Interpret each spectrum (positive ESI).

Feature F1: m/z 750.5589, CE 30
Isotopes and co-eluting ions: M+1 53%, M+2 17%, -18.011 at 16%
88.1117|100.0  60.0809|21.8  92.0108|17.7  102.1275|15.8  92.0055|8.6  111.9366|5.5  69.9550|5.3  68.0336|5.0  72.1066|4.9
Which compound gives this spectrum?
Small ions: 102.1275 C6H16N+, 88.1117 C5H14N+, 60.0809 C3H10N+. tR 22.4 min.

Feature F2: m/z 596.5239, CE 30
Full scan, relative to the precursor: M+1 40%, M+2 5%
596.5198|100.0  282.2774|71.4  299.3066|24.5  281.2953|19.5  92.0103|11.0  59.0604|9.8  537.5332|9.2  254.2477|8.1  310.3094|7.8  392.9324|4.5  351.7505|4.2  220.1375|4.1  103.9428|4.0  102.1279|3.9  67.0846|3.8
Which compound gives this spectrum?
Small ions: 102.1279 C6H16N+, 59.0604 C2H7N2+. tR 20.6 min.

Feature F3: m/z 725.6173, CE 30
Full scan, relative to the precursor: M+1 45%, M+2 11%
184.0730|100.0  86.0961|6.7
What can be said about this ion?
Small ions: 86.0961 C5H12N+. Ranked ion formulas (unconfirmed): C39H86N2O7P+, score 0.13. tR 19.6 min.

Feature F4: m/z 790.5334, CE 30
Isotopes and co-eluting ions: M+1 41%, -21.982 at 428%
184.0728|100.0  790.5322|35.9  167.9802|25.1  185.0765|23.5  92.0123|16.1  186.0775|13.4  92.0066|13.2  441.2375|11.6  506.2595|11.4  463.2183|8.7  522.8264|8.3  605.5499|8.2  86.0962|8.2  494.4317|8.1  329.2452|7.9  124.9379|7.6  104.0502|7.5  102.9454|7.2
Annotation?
Small ions: 86.0962 C5H12N+. tR 21.0 min.

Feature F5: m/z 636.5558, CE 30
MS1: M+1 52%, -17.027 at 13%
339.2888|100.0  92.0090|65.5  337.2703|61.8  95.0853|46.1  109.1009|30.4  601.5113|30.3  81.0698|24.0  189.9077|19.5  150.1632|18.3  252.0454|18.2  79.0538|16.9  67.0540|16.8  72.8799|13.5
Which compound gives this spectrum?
Ion formula probably C39H74NO5+. The call may need more than this one scan. Estimated probability 0.79. tR 21.1 min.
Peak assignments: 67.0540 C5H7+; 79.0538 C6H7+; 81.0698 C6H9+; 95.0853 C7H11+; 109.1009 C8H13+; 339.2888 C21H39O3+

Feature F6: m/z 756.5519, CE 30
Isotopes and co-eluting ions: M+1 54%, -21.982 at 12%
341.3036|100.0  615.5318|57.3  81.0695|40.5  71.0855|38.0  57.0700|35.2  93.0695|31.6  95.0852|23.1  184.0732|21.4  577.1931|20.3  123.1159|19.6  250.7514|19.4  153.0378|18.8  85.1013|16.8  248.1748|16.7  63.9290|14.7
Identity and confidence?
Composition C42H79NO8P+; not identified further. Class: Glycerophospholipids. This scan alone may not settle the call. Estimated probability 0.98. tR 20.5 min.
Peak assignments: 57.0700 C4H9+; 71.0855 C5H11+; 81.0695 C6H9+; 85.1013 C6H13+; 93.0695 C7H9+; 95.0852 C7H11+; 123.1159 C9H15+; 184.0732 C5H15NO4P+; 341.3036 C21H41O3+; 615.5318 C40H71O4+ loss of C2H8NO4P

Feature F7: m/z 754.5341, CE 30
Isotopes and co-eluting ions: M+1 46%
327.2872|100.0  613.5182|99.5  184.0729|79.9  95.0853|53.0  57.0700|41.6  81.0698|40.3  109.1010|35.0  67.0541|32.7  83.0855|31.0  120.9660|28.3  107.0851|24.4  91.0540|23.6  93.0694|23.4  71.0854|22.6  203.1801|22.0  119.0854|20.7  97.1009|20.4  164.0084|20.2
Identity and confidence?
Composition C42H77NO8P+; not identified further. Class: Glycerophospholipids. Estimated probability 1.00. tR 19.8 min.
Peak assignments: 57.0700 C4H9+; 67.0541 C5H7+; 71.0854 C5H11+; 81.0698 C6H9+; 83.0855 C6H11+; 91.0540 C7H7+; 93.0694 C7H9+; 95.0853 C7H11+; 97.1009 C7H13+; 107.0851 C8H11+; 109.1010 C8H13+; 119.0854 C9H11+; 184.0729 C5H15NO4P+; 613.5182 C40H69O4+ loss of C2H8NO4P

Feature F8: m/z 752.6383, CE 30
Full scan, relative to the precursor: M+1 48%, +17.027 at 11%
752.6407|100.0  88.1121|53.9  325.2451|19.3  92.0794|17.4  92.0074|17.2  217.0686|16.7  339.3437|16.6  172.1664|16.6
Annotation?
Ion formula probably C45H86NO7+. This scan alone may not settle the call. tR 21.8 min.

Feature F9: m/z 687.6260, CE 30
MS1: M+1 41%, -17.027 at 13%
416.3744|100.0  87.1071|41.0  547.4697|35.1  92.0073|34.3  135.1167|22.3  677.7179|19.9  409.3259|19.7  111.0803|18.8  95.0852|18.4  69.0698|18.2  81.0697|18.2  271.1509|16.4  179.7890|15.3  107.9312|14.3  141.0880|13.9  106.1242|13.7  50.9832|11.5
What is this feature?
Small ions: 135.1167 C10H15+, 111.0803 C7H11O+, 95.0852 C7H11+, 81.0697 C6H9+, 69.0698 C5H9+. tR 21.7 min.

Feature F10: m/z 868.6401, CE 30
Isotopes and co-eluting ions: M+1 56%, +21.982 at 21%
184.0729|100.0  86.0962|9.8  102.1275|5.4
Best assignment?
Small ions: 102.1275 C6H16N+, 86.0962 C5H12N+. tR 19.5 min.

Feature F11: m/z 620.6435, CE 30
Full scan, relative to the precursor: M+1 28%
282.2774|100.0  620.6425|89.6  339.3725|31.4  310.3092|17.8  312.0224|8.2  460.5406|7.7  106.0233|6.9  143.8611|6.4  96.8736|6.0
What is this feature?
Ranked ion formulas (unconfirmed): C40H82N3O+, score 0.12. tR 19.6 min.

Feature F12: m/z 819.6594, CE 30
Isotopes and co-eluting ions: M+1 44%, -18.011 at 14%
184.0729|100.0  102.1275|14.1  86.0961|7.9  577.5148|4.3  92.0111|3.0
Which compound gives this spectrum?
Likely formula C45H88NO8P ([M+NH4]+, ion C45H92N2O8P+). Estimated probability 0.72. tR 20.3 min.
Peak assignments: 86.0961 C5H12N+; 102.1275 C6H16N+; 184.0729 C5H15NO4P+

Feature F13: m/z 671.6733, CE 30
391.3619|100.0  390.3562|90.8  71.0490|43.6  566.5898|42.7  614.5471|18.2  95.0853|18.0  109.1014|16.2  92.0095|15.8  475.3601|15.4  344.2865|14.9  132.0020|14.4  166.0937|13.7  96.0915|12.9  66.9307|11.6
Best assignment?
Small ions: 109.1014 C8H13+, 95.0853 C7H11+, 71.0490 C4H7O+. The spectrum may be mixed. tR 22.3 min.

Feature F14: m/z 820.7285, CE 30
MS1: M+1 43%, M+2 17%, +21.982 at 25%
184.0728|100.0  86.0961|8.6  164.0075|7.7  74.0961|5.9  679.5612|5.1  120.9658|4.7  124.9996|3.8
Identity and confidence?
Small ions: 86.0961 C5H12N+, 74.0961 C4H12N+. tR 21.3 min.

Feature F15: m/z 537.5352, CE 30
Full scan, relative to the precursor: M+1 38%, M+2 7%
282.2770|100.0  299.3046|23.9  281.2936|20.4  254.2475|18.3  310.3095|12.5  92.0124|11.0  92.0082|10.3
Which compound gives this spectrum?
Composition C34H69N2O2+; not identified further. tR 21.0 min.

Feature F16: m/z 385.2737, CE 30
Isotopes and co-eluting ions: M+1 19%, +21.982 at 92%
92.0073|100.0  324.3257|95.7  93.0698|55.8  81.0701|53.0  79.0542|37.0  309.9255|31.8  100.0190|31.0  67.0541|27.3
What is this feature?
Ion formula probably C25H37O3+. The call may need more than this one scan. Much of the strong signal is not assigned to this ion. tR 21.2 min.

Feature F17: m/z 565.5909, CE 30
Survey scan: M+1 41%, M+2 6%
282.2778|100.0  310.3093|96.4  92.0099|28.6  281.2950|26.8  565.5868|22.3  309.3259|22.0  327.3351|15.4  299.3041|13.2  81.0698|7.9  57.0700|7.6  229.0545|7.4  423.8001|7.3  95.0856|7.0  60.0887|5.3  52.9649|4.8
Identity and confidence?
Small ions: 95.0856 C7H11+, 81.0698 C6H9+, 57.0700 C4H9+. tR 21.2 min.

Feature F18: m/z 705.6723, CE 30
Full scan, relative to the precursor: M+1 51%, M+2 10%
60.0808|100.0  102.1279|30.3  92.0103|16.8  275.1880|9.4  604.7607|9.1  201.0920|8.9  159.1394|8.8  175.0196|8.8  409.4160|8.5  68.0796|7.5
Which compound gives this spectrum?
Small ions: 102.1279 C6H16N+, 60.0808 C3H10N+. tR 22.4 min.

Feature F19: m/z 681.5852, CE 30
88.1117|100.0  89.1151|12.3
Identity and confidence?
Composition C41H78NO6+; not identified further. The selected precursor is its M+1 isotope peak. Estimated probability 0.93. The spectrum may be mixed. tR 22.1 min.

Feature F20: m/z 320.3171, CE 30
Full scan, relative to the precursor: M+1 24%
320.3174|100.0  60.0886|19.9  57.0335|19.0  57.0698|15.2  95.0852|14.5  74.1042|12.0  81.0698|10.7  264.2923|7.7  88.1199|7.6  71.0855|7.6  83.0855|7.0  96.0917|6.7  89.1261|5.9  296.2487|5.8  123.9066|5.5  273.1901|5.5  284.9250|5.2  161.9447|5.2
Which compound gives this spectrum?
Small ions: 95.0852 C7H11+, 83.0855 C6H11+, 81.0698 C6H9+, 71.0855 C5H11+, 57.0698 C4H9+, 57.0335 C3H5O+. tR 21.4 min.

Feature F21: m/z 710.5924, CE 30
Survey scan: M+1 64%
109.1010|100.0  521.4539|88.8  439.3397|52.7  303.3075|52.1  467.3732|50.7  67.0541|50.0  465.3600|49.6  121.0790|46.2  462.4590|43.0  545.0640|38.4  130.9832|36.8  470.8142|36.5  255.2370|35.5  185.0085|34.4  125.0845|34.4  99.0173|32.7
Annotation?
Ion formula probably C42H80NO7+. tR 20.7 min.

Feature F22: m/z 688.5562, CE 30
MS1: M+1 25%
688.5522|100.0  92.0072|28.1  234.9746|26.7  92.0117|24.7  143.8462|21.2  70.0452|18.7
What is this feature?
Composition C41H76NaO6+; not identified further. The selected precursor is its M+1 isotope peak. tR 22.5 min.

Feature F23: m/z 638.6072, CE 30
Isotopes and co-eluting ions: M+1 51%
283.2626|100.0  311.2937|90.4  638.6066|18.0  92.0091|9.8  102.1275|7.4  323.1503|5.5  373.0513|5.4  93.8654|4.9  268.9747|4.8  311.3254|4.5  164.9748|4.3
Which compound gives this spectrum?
Composition C40H80NO4+; not identified further. This scan alone may not settle the call. Estimated probability 0.93. tR 19.4 min.
Peak assignments: 283.2626 C18H35O2+; 311.2937 C20H39O2+; 638.6066 C40H80NO4+ (precursor)

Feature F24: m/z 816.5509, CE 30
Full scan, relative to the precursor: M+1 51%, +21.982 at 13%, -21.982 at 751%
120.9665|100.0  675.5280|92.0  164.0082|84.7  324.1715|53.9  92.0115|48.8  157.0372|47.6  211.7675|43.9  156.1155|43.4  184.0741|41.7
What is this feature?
Ion formula probably C45H80NNaO8P+. This ion alone may not settle the call. tR 20.4 min.

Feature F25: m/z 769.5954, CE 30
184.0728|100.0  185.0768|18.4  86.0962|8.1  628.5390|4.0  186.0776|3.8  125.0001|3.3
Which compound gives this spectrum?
Probably PC O-36:4, C44H82NO7P, as [M+H]+. The selected precursor is its M+1 isotope peak. Estimated probability 0.81. The spectrum may be mixed. tR 20.0 min.

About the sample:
Sample origin: Mus musculus
Instrument: Thermo Q Exactive Orbitrap
Dose: 100 uM
Material: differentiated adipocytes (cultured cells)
Genotype: Bckdha knockout
Strain: 3T3-L1
Cobalamin: 500 nM
Treatment: iso-FA 16:0[D7] tracer
Time: 96 h
Dataset: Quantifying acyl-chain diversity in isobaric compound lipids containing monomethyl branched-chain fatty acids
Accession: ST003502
